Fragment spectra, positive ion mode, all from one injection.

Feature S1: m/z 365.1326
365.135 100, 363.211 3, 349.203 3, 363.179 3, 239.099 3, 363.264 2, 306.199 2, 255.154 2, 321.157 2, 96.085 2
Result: Best ion formula, uncertain: C20H22NaO5+. This ion alone may not settle the call. tR 4.0 min.

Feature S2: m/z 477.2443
163.076 100 <C10H11O2+>, 239.128 79 <C13H19O4+>, 261.111 13 <C15H17O4+>, 240.132 9, 164.082 8, 239.072 8 <C15H11O3+>, 293.206 7, 262.114 6, 163.028 6, 265.148 6
Result: Likely formula C13H18O4 ([2M+H]+, ion C26H37O8+). Class: Benzene and substituted derivatives. This ion alone may not settle the call. tR 4.1 min.

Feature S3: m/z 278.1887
278.189 100 <C20H24N+ (precursor)>, 233.131 17 <C18H17+ loss of C2H7N>, 191.084 5 <C15H11+ loss of C5H13N>, 218.104 4, 205.100 4 <C16H13+ loss of C4H11N>, 179.084 3 <C14H11+ loss of C6H13N>, 117.070 3 <C9H9+ loss of C11H15N>, 105.071 3 <C8H9+ loss of C12H15N>, 234.135 3, 91.055 2 <C7H7+ loss of C13H17N>
Result: The ion is C20H24N+. This scan alone may not settle the call. tR 4.1 min.

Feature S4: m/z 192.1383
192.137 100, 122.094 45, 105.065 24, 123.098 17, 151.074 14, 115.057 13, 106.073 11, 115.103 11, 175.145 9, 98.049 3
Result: The ion is C12H18NO+. This scan alone may not settle the call. Some main peaks are unassigned, so the spectrum may be mixed. tR 3.9 min.

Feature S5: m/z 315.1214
149.059 100 <C9H9O2+ loss of C9H10O3>, 105.033 10 <C7H5O+>, 150.059 8, 295.136 6, 313.226 4
Result: Likely formula C18H18O5 ([M+H]+, ion C18H19O5+). This scan alone may not settle the call. tR 3.9 min.
Structure candidates for C18H18O5 [M+H]+, most likely first: Diethylene glycol dibenzoate, O=C(OCCOCCOC(=O)c1ccccc1)c1ccccc1: 0.22; none of these: 0.78

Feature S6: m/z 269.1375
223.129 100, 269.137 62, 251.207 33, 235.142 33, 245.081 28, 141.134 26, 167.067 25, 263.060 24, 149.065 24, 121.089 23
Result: Best ion formula, uncertain: C14H21O5+. This scan alone may not settle the call. Some main peaks are unassigned, so the spectrum may be mixed. tR 3.8 min.

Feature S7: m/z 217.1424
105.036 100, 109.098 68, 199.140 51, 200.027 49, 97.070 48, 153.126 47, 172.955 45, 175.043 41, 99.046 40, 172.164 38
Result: Neutral losses: CH2O2 + H2O to 153.126. No confident formula. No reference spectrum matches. tR 3.9 min.

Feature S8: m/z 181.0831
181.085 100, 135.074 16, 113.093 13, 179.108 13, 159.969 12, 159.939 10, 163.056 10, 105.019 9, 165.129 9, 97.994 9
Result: Best ion formula, uncertain: C8H14NaO3+. This scan alone may not settle the call. tR 3.8 min.

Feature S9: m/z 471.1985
261.110 100, 233.078 60 <C11H14NaO4+>, 262.097 15, 234.063 11, 469.294 11, 469.240 10, 469.204 8, 469.173 6, 264.130 6, 173.117 6 <C9H17O3+>
Result: Likely formula C24H32O8 ([M+Na]+, ion C24H32NaO8+). This scan alone may not settle the call. tR 4.0 min.

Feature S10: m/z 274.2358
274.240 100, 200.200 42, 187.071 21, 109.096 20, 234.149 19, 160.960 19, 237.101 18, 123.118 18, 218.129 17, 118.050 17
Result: Best ion formula, uncertain: C15H32NO3+. This scan alone may not settle the call. Some main peaks are unassigned, so the spectrum may be mixed. tR 3.8 min.

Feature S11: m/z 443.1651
233.079 100, 225.109 24 <C10H18NaO4+>, 239.120 21, 441.231 10, 291.110 7 <C12H19O8+ loss of C10H9Na>, 225.079 6, 441.289 6, 441.318 6, 289.067 5 <C13H14NaO6+ loss of C9H14O2>, 132.098 5
Result: The ion is C22H28NaO8+. This scan alone may not settle the call. tR 3.9 min.

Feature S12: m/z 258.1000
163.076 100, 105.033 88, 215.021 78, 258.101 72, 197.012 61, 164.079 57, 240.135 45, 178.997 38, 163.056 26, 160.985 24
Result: Likely calcium adduct ion: CaC10H20NO4+. tR 4.1 min.

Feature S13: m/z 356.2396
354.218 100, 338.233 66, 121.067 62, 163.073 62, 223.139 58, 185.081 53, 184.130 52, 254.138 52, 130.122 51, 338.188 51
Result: Best ion formula, uncertain: C19H34NO5+. The call may need more than this one scan. tR 3.8 min.

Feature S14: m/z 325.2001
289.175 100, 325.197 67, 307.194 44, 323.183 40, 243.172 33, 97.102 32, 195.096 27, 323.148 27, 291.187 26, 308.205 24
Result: Low-mass fragments fit 97.102 C7H13+. No confident formula. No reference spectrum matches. tR 3.9 min.

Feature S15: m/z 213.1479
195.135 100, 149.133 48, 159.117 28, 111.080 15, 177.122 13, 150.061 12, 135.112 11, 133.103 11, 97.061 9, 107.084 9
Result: The ion is C12H21O3+. This scan alone may not settle the call. tR 4.2 min.

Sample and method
Species: Homo sapiens
Mass spectrometer: maXis
Preparation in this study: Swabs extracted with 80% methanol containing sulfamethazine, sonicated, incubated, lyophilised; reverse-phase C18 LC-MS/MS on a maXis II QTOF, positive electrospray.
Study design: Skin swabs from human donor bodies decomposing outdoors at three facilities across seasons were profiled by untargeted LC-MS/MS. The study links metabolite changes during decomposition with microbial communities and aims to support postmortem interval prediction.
Treatment: decomposition of donor body outdoors
Clinical group: deceased
Method: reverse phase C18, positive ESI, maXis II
Extract: 80% methanol
Material: skin swab
Project: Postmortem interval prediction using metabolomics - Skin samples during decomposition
